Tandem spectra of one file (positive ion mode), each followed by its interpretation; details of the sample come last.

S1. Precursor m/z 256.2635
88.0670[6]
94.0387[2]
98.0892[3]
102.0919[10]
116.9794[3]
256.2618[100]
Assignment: Ion formula probably C16H34NO+. A better scan would help confirm this. It comes off at 18.6 min.

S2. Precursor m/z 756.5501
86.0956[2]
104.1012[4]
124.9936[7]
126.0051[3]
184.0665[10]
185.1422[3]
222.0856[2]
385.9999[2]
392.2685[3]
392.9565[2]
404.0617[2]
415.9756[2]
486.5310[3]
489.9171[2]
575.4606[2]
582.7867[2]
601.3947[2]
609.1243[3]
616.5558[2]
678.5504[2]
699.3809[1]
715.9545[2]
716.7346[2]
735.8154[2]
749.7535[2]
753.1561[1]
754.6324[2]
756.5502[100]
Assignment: Ion formula probably C42H79NO8P+. A better scan would help confirm this. It comes off at 18.6 min.

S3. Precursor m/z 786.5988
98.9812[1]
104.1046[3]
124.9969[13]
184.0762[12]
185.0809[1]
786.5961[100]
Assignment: Composition C44H85NO8P+; not identified further. It comes off at 18.5 min.

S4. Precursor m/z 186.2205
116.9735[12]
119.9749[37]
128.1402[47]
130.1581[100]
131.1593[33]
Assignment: Composition C12H28N+; not identified further. Some main peaks are unassigned, so the spectrum may be mixed. It comes off at 21.0 min.

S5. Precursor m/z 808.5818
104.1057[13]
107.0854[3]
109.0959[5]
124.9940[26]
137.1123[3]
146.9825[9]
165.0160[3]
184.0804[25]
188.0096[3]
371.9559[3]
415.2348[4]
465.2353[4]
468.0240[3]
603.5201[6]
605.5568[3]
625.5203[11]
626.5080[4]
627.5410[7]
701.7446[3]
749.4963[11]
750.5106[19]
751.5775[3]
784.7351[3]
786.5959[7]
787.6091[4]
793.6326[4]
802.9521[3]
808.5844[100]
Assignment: Ion formula probably C46H83NO8P+. A better scan would help confirm this. It comes off at 19.5 min.

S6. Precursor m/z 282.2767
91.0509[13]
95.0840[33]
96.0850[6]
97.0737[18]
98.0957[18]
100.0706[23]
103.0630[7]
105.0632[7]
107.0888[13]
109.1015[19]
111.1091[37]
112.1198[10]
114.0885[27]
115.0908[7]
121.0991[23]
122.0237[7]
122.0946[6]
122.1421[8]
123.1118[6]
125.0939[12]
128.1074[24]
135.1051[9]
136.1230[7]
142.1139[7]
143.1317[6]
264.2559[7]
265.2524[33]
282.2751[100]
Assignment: Ion formula probably C18H36NO+. It comes off at 19.1 min.

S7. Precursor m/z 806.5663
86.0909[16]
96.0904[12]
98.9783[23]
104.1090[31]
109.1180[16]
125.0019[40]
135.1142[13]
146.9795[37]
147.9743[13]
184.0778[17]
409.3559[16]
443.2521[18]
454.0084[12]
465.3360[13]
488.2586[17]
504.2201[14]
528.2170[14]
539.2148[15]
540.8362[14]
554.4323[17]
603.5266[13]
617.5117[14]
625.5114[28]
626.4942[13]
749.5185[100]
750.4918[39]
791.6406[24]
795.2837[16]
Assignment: Ion formula probably C46H81NO8P+. It comes off at 20.1 min.

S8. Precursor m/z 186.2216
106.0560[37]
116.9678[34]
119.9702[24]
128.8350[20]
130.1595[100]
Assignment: Ion formula probably C12H28N+. Some main peaks are unassigned, so the spectrum may be mixed. It comes off at 20.0 min.

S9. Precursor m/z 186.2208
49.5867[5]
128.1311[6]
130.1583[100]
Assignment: Ion formula probably C12H28N+. A better scan would help confirm this. It comes off at 19.9 min.
Assigned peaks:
  m/z 130.1583 C8H20N+ (loss of C4H8)

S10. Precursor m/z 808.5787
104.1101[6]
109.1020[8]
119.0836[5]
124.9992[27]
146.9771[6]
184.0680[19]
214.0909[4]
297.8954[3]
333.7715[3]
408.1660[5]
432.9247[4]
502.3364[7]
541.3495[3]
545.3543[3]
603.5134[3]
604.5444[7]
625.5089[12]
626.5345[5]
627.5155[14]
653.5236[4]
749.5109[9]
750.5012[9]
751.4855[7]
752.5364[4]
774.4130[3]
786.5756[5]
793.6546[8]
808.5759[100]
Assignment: Likely the lipid PC O-38:6;O (C46H82NO8P, [M+H]+). It comes off at 20.0 min.

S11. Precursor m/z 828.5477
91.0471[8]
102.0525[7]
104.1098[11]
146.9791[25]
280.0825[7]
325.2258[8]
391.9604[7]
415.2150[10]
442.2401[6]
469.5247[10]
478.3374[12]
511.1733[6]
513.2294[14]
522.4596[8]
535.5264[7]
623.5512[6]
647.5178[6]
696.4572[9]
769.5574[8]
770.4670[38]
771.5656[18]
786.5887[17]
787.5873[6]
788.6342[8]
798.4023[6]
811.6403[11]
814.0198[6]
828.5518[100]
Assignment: Ion formula probably C46H80NNaO8P+. A better scan would help confirm this. It comes off at 20.8 min.

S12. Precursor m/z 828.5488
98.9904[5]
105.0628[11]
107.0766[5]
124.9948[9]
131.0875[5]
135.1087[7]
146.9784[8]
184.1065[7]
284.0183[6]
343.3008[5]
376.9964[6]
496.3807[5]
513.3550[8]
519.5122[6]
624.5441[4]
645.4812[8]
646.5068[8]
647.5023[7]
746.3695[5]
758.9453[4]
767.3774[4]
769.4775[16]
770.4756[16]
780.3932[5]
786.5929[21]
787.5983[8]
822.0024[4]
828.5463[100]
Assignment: Composition C46H80NNaO8P+; not identified further. Another ion of the same compound would help confirm this. It comes off at 20.3 min.

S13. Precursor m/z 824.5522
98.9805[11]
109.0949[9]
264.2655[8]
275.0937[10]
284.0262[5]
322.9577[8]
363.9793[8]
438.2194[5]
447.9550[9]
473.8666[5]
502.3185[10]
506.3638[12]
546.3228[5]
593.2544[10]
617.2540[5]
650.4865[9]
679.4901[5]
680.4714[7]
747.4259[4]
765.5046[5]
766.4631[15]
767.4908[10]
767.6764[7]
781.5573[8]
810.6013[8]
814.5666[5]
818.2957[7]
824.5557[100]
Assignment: Ion formula probably C44H84KNO8P+. Another ion of the same compound would help confirm this. It comes off at 19.4 min.

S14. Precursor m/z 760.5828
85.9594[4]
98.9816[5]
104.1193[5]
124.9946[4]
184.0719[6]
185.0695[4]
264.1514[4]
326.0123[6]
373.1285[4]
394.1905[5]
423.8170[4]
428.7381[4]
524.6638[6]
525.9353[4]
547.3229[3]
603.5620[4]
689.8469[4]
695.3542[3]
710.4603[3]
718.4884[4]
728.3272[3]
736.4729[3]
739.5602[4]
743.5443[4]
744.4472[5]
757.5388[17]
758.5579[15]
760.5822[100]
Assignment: Ion formula probably C42H83NO8P+. It comes off at 20.0 min.

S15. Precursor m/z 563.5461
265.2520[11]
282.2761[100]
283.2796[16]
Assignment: Possibly a dimer of the ion at 282.2761. Formula candidates: C36H71N2O2+, score 0.28. It comes off at 19.1 min.

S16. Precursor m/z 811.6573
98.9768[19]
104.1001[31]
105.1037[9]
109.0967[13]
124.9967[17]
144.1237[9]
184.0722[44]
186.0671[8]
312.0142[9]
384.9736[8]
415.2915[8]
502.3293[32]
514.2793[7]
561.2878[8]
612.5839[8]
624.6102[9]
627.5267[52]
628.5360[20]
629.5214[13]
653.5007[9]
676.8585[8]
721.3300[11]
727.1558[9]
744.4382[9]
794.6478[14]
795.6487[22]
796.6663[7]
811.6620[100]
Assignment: Ion formula probably C47H92N2O6P+. A better scan would help confirm this. It comes off at 21.1 min.

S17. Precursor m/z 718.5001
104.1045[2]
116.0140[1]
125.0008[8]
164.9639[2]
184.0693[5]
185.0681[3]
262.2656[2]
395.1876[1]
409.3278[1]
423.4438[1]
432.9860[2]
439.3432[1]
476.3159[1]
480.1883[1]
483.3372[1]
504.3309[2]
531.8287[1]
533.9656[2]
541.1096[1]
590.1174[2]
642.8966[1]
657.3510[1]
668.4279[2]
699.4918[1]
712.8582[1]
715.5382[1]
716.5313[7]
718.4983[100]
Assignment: A weak lead: PS 32:0, C38H74NO10P, [M+H-H2O]+. It comes off at 19.2 min.

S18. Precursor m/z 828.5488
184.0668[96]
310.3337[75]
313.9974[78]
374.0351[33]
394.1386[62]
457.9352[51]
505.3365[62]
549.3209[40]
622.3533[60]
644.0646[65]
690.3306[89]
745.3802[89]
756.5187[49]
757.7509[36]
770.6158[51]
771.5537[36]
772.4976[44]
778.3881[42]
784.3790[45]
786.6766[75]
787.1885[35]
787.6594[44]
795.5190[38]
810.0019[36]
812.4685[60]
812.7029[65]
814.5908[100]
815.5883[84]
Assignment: Ion formula probably C46H80NNaO8P+. Another ion of the same compound would help confirm this. Some main peaks are unassigned, so the spectrum may be mixed. It comes off at 21.2 min.

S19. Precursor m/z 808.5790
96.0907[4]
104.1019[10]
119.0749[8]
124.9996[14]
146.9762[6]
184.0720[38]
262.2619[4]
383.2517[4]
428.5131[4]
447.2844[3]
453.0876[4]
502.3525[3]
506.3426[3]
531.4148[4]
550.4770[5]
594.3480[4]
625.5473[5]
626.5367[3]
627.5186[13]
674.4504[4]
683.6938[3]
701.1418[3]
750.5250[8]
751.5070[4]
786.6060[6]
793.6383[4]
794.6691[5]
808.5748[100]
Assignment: Ion formula probably C46H83NO8P+. It comes off at 18.9 min.
Assigned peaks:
  m/z 124.9996 C2H6O4P+
  m/z 184.0720 C5H15NO4P+
  m/z 447.2844 C23H44O6P+
  m/z 531.4148 C30H60O5P+
  m/z 594.3480 C32H53NO7P+
  m/z 808.5748 C46H83NO8P+ precursor

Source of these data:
Source: Homo sapiens
MS platform: micrOTOF-Q II
Preparation in this study: Venous blood extracted with acetonitrile-methanol (1:1); reverse phase C18 LC, electrospray positive mode on a micrOTOF-Q II.
Clinical group: COVID-19 (SARS-CoV-2), hospitalized
Material: blood
Method: reverse phase C18, ESI positive, micrOTOF-Q II
Extract: acetonitrile-methanol (1:1)
Data set: Randomized clinical trial for the treatment of moderate to severe cases of the disease caused by the new coronavirus-2019 with chloroquine and placebo versus chloroquine and colchicine
MassIVE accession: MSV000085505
